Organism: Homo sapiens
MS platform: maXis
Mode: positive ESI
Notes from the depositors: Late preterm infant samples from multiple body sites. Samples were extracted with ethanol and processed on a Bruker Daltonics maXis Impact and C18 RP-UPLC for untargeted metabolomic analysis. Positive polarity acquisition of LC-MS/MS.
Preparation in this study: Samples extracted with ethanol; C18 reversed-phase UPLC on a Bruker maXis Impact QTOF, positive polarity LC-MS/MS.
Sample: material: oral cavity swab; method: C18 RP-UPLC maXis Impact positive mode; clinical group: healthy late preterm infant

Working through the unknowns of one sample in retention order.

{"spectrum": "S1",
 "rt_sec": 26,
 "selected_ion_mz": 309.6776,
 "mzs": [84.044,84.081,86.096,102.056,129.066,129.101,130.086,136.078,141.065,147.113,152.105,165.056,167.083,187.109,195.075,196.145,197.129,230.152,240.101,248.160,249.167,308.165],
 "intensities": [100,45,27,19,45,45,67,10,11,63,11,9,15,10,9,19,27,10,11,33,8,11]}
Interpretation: By mass alone: 102.056 C4H8NO2+, 86.096 C5H12N+, 84.081 C5H10N+, 84.044 C4H6NO+.

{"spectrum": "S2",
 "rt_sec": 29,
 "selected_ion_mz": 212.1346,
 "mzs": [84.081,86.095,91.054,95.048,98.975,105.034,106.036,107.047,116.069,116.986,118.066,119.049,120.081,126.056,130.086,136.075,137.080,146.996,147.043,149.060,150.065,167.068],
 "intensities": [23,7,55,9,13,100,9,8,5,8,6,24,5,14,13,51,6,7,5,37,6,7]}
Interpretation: By mass alone: 86.095 C5H12N+.

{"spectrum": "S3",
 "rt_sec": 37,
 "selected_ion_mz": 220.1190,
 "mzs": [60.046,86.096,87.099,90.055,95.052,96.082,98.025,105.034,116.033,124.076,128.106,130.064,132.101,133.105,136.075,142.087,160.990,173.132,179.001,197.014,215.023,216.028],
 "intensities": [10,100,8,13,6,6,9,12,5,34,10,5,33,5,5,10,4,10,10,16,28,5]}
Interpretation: Likely pantothenic acid, CC(C)(CO)C(O)C(=O)NCCC(=O)O (C9H17NO5, [M+H]+). Likely class: Organooxygen compounds. A better scan would help confirm this.
Candidates for C9H17NO5 [M+H]+, with the chance of each: 0.84 pantothenic acid, CC(C)(CO)C(O)C(=O)NCCC(=O)O | 0.16 something else
Peak formulas, by exact mass: 86.096: C5H12N+ | 90.055: C3H8NO2+ | 96.082: C6H10N+ | 98.025: C4H4NO2+ | 105.034: C7H5O+ | 116.033: C4H6NO3+ | 124.076: C7H10NO+ loss of C2H8O4 | 128.106: C7H14NO+ loss of C2H4O4 | 130.064: C9H8N+ loss of H10O5 | 132.101: C6H14NO2+ loss of C3H4O3 | 136.075: C8H10NO+ loss of CH8O4 | 142.087: C7H12NO2+ loss of C2H6O3

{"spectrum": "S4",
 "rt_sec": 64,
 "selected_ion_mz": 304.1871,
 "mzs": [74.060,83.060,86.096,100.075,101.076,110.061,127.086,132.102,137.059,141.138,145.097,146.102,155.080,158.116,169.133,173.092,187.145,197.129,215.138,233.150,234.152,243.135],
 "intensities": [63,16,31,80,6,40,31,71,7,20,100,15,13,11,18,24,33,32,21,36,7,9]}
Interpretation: Tentative formulas, best first: C13H26N3O5+, score 0.87. The first would be C13H25N3O5 as [M+H]+. Assuming C13H26N3O5+: assigned ions: 243.135 C11H19N2O4+, 233.150 C10H21N2O4+, 215.138 C10H19N2O3+, 197.129 C10H17N2O2+, 187.145 C9H19N2O2+, 173.092 C7H13N2O3+, 169.133 C9H17N2O+, 158.116 C8H16NO2+, 155.080 C7H11N2O2+, 145.097 C6H13N2O2+, 141.138 C8H17N2+, 137.059 C8H9O2+, 132.102 C6H14NO2+, 127.086 C6H11N2O+, 110.061 C6H8NO+, 100.075 C5H10NO+, 86.096 C5H12N+, 83.060 C4H7N2+, 74.060 C3H8NO+.

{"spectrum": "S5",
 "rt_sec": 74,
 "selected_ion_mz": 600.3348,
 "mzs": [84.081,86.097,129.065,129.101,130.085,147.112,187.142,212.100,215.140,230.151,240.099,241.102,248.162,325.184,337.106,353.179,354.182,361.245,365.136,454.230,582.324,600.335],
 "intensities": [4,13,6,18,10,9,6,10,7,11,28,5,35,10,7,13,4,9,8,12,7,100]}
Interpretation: Precursor loses H2O to 582.324. By mass alone: 86.097 C5H12N+, 84.081 C5H10N+.

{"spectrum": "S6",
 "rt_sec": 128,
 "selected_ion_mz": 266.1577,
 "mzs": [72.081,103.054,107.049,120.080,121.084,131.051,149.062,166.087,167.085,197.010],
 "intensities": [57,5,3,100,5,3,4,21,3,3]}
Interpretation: Likely formula C14H20N2O3 ([M+H]+, ion C14H21N2O3+). The selected precursor is its M+1 isotope peak.

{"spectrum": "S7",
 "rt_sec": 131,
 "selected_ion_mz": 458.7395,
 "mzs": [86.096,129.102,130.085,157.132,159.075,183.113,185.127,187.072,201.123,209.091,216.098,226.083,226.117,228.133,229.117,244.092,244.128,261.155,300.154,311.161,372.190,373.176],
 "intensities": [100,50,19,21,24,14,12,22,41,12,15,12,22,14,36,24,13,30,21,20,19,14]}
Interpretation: By mass alone: 86.096 C5H12N+.

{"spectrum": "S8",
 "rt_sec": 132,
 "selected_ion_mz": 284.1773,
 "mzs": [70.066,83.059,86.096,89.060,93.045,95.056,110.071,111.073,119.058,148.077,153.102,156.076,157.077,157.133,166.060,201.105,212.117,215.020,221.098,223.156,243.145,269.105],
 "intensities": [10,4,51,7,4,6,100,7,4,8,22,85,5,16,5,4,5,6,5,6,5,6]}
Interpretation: By mass alone: 86.096 C5H12N+, 70.066 C4H8N+.

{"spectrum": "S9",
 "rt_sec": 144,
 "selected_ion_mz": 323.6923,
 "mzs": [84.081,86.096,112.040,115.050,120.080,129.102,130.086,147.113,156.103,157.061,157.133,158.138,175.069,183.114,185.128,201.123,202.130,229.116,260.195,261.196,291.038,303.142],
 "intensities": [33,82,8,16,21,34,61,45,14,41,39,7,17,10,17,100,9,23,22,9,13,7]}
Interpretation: By mass alone: 112.040 C5H6NO2+, 86.096 C5H12N+, 84.081 C5H10N+.

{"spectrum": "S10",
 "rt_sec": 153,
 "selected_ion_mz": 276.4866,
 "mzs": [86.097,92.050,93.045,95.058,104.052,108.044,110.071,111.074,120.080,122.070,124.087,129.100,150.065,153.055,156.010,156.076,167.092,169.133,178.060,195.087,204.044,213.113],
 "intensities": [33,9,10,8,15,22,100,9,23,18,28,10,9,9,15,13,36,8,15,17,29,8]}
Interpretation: No confident match or formula.

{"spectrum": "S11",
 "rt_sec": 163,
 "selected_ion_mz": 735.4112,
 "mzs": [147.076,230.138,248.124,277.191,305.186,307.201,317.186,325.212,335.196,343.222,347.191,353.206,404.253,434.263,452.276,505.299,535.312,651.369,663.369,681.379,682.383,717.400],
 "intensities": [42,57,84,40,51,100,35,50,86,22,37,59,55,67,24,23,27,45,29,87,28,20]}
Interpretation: Tentative composition C32H59N6O13+.
Peak formulas, by exact mass: 147.076: C5H11N2O3+ | 248.124: C9H18N3O5+ | 277.191: C16H25N2O2+ | 305.186: C17H25N2O3+ | 307.201: C17H27N2O3+ | 317.186: C18H25N2O3+ | 452.276: C23H38N3O6+ | 681.379: C32H53N6O10+ loss of 3 H2O | 717.400: C32H57N6O12+ loss of H2O

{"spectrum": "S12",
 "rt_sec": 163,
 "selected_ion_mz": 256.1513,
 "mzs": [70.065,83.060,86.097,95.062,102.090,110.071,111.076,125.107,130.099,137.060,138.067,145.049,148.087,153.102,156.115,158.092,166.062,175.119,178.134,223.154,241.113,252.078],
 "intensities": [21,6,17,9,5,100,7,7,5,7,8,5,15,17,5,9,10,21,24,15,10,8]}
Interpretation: By mass alone: 95.062 C5H7N2+, 86.097 C5H12N+, 83.060 C4H7N2+, 70.065 C4H8N+.

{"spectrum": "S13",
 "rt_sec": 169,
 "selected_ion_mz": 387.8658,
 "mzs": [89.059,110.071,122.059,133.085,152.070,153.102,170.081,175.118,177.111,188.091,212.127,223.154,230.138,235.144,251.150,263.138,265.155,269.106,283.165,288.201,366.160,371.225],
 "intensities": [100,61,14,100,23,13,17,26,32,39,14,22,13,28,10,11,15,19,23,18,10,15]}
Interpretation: By mass alone: 89.059 C4H9O2+.

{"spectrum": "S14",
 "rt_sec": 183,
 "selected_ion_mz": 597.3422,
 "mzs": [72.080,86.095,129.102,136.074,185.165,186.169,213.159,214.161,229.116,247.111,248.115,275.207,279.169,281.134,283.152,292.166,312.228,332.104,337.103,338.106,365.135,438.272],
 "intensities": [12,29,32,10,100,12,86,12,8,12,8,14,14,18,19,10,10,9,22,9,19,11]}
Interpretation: Tentative composition C28H50N2NaO10+. This ion alone may not settle the call.
Peak formulas, by exact mass: 72.080: C4H10N+ | 86.095: C5H12N+ | 129.102: C6H13N2O+ | 185.165: C10H21N2O+ | 275.207: C15H28N2NaO+ | 312.228: C19H31NNaO+ | 337.103: C13H18N2NaO7+ | 365.135: C15H22N2NaO7+

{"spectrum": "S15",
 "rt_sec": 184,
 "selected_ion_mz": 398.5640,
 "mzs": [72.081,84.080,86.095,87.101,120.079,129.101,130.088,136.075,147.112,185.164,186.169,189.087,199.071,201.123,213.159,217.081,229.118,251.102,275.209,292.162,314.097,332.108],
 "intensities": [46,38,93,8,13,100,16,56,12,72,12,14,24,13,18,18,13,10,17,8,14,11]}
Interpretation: By mass alone: 147.112 C6H15N2O2+, 86.095 C5H12N+, 84.080 C5H10N+, 72.081 C4H10N+.

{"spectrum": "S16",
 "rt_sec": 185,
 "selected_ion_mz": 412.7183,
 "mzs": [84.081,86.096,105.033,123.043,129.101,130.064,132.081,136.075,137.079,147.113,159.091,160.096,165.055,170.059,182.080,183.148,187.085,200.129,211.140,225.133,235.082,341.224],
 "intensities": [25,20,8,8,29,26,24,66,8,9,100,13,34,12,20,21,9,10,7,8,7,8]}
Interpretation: By mass alone: 132.081 C9H10N+, 86.096 C5H12N+, 84.081 C5H10N+.

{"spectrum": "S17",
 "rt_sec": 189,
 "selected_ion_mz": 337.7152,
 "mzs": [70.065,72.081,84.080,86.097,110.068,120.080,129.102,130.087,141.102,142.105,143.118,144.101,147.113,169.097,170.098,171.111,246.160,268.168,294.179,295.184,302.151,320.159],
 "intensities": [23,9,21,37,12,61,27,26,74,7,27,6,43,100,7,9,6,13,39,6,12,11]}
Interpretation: By mass alone: 86.097 C5H12N+, 84.080 C5H10N+, 72.081 C4H10N+, 70.065 C4H8N+.

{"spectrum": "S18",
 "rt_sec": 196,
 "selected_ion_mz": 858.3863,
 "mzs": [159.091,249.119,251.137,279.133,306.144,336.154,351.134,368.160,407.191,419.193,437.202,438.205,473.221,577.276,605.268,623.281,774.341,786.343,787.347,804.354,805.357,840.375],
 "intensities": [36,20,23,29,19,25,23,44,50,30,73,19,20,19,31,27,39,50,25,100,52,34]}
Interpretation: Precursor loses H2O to 840.375, 3 H2O to 804.354.

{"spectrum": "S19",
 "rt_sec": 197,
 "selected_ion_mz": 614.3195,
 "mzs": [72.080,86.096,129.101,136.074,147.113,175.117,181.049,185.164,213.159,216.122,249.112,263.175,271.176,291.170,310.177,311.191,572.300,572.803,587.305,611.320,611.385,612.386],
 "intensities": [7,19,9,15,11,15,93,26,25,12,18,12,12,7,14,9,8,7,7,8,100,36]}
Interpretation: By mass alone: 86.096 C5H12N+, 72.080 C4H10N+.

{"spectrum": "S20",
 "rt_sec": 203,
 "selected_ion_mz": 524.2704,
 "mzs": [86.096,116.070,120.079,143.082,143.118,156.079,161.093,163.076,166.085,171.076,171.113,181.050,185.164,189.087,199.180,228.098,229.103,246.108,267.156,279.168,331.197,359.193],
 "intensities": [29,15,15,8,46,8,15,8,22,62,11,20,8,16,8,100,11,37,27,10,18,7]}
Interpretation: By mass alone: 116.070 C5H10NO2+, 86.096 C5H12N+.

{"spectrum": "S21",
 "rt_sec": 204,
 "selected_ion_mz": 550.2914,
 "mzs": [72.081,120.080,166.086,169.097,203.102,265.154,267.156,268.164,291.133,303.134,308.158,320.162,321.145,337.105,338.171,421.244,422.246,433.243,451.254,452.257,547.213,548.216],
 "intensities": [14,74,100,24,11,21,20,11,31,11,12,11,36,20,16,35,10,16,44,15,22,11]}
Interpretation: Precursor loses C5H7NO3 to 421.244. By mass alone: 72.081 C4H10N+.

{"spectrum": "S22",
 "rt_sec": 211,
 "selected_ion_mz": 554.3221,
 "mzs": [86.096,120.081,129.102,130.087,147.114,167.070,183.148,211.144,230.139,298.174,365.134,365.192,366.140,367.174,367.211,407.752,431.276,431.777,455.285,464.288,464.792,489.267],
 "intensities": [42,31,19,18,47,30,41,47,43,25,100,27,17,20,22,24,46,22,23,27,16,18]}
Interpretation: By mass alone: 120.081 C8H10N+, 86.096 C5H12N+.
